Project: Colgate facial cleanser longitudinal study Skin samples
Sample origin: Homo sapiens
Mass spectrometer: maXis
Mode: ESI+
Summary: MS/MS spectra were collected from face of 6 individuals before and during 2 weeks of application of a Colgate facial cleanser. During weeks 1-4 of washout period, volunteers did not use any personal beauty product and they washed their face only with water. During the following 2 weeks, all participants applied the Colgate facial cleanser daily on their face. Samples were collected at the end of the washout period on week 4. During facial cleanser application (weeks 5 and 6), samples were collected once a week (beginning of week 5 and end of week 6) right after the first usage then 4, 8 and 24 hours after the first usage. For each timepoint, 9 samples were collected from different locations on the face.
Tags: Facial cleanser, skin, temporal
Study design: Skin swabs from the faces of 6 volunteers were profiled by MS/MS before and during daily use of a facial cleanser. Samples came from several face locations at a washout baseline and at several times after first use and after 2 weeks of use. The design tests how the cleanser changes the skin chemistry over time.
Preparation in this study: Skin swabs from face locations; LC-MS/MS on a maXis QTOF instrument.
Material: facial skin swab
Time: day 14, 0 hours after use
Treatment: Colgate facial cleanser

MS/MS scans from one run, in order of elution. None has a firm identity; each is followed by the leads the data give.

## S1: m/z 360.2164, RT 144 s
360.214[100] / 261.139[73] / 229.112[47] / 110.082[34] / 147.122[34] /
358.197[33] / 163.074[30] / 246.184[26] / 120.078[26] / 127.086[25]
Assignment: No formula scored well. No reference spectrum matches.

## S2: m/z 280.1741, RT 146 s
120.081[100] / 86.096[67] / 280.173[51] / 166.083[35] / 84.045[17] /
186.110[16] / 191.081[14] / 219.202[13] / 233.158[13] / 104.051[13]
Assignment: Low-mass fragments fit 120.081 C8H10N+, 86.096 C5H12N+, 84.045 C4H6NO+. Often a marker: 120.081 (phenylalanine immonium), 86.096 (leucine or isoleucine immonium), 84.045 (glutamate or glutamine fragment); isomers are possible. No formula scored well. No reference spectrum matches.

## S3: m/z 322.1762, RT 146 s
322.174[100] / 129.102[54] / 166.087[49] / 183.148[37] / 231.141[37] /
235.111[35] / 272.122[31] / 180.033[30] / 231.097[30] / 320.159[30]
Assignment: No formula scored well. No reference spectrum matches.

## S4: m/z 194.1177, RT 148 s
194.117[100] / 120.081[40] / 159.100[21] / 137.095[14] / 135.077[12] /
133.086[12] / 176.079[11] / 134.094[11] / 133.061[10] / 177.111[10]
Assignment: Ion C11H16NO2+, likely [M+H]+ of C11H15NO2; structure open.

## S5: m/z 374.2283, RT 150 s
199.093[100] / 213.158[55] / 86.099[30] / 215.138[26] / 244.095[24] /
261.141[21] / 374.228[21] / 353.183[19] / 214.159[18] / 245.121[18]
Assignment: No formula scored well. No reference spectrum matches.

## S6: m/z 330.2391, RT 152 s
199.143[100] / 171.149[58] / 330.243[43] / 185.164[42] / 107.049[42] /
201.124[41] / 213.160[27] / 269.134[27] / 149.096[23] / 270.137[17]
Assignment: Tentative formulas, best first: C16H32N3O4+ 0.08. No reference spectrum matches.

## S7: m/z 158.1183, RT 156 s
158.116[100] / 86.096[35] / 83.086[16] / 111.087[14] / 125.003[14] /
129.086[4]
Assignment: Tentative composition C8H16NO2+. May be an in-source fragment.
Fragment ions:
  m/z 83.086 C6H11+
  m/z 86.096 C5H12N+
  m/z 158.116 C8H16NO2+ precursor

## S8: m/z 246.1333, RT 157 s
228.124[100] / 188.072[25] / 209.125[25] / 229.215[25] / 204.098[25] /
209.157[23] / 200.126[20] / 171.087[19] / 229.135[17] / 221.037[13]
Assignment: Tentative composition C11H20NO5+.

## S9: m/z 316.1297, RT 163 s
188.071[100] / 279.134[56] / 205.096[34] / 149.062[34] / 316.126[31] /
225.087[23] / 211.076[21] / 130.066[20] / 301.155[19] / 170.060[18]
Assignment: Low-mass fragments fit 130.066 C9H8N+. Often a marker: 130.066 (indole methylene); isomers are possible. No formula scored well. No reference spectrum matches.

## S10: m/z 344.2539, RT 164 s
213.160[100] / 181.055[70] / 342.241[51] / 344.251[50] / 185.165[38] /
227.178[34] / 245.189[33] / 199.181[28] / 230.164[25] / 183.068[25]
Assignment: Tentative composition C17H34N3O4+. This spectrum alone may not be enough to confirm it.

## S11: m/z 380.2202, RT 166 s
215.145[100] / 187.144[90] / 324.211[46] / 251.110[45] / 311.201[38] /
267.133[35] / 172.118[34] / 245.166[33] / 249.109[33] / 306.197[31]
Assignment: No formula scored well. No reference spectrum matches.

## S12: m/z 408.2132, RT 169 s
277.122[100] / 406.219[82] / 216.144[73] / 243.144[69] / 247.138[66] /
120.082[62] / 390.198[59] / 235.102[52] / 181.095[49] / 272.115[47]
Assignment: Low-mass fragments fit 120.082 C8H10N+. Often a marker: 120.082 (phenylalanine immonium); isomers are possible. No formula scored well. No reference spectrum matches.

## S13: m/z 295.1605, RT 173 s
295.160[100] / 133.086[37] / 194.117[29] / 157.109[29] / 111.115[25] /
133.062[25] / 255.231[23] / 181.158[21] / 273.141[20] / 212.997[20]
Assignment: Low-mass fragments fit 111.115 C8H15+. No formula scored well. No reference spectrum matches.

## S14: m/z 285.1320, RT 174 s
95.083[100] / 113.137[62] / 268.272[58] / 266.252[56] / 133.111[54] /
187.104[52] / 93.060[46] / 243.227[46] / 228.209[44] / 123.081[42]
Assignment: Losses from the precursor: C6H10O5 to 123.081. Low-mass fragments fit 123.081 C8H11O+. No formula scored well. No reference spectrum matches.

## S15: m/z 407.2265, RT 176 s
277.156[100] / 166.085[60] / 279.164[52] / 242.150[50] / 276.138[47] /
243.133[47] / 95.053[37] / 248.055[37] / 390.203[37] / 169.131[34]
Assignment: Tentative formulas, best first: C20H31N4O5+ 0.21. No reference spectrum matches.

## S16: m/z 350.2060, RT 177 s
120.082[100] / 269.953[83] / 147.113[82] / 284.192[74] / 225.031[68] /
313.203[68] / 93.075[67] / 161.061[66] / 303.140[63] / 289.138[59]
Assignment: Ion formula C18H28N3O4+; adduct and structure open. This scan alone may not settle the call. Some main peaks are unassigned, so the spectrum may be mixed.

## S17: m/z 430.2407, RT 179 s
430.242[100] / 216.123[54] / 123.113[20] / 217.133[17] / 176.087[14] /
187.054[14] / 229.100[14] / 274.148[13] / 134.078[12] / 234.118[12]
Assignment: No formula scored well. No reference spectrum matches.

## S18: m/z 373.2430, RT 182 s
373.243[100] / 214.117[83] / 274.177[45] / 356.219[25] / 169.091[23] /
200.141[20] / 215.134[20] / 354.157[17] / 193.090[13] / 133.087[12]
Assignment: Tentative formulas, best first: C17H33N4O5+ 0.31. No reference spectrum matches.

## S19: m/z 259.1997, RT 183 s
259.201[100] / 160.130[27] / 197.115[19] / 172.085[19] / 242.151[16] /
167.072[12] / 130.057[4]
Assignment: Ion formula C13H27N2O3+; adduct and structure open. This scan alone may not settle the call.

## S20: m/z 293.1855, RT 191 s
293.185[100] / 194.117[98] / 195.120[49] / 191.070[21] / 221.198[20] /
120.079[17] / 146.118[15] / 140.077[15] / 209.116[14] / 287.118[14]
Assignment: Ion C16H25N2O3+, likely [M+H]+ of C16H24N2O3; structure open.

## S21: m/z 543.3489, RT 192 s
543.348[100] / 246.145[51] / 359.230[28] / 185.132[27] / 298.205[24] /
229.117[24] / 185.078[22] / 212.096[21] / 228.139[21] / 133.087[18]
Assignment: Tentative composition C25H47N6O7+.
Fragment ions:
  m/z 185.132 C14H17+
  m/z 228.139 C15H18NO+
  m/z 229.117 C10H17N2O4+
  m/z 246.145 C10H20N3O4+
  m/z 359.230 C16H31N4O5+
  m/z 543.348 C25H47N6O7+ precursor

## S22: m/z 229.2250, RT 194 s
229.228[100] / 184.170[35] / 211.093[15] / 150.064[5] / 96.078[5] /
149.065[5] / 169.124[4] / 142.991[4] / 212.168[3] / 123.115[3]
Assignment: Ion formula C13H29N2O+; adduct and structure open. This scan alone may not settle the call.

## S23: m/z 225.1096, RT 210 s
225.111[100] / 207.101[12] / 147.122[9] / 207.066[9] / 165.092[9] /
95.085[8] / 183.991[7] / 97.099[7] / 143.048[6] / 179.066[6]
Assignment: Ion formula C10H18NaO4+; adduct and structure open. This ion alone may not settle the call.

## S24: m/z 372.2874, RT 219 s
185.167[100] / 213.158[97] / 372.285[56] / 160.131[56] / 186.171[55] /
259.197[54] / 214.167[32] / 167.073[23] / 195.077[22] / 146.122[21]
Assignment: Tentative composition C19H38N3O4+. This scan alone may not settle the call. Some main peaks are unassigned, so the spectrum may be mixed.

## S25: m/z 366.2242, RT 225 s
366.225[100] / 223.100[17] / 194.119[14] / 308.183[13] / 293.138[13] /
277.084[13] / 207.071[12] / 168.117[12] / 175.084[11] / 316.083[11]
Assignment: Tentative composition C20H32NO5+. This scan alone may not settle the call.

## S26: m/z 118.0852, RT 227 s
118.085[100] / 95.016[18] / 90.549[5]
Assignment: Tentative composition C5H12NO2+. This scan alone may not settle the call.

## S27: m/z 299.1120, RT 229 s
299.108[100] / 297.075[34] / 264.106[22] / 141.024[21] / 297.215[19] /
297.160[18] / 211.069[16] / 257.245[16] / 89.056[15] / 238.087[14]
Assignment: Tentative composition C12H20NaO7+. This ion alone may not settle the call. Some main peaks are unassigned, so the spectrum may be mixed.

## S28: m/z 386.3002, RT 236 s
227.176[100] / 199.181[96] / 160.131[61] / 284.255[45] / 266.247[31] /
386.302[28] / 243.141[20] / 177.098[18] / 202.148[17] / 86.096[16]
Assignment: Low-mass fragments fit 86.096 C5H12N+. Often a marker: 86.096 (leucine or isoleucine immonium); isomers are possible. No formula scored well. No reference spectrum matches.

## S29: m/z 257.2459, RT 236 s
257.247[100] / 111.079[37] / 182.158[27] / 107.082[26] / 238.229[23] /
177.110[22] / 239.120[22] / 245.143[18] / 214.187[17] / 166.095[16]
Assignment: Tentative composition C16H33O2+. This scan alone may not settle the call.

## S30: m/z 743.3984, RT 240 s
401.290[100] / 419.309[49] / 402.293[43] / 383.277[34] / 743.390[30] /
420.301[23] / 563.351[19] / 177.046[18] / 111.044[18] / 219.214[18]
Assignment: Tentative composition C34H63O17+. This scan alone may not settle the call.

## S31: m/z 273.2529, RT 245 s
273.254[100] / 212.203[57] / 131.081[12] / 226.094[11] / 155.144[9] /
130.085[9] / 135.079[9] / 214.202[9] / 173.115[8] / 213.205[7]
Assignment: Tentative composition C15H33N2O2+. This scan alone may not settle the call.

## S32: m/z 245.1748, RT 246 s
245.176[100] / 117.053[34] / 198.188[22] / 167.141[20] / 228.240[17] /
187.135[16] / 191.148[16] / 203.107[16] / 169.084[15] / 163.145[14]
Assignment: Tentative composition C13H25O4+. This scan alone may not settle the call.

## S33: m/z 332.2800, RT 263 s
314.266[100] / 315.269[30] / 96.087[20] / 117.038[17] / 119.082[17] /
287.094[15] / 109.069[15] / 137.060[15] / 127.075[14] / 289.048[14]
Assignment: Tentative composition C18H38NO4+. Some main peaks are unassigned, so the spectrum may be mixed.

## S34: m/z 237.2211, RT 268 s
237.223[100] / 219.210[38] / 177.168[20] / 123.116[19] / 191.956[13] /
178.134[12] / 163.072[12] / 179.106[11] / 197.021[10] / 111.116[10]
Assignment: Losses from the precursor: H2O to 219.210. Low-mass fragments fit 123.116 C9H15+, 111.116 C8H15+. No formula scored well. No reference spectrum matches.
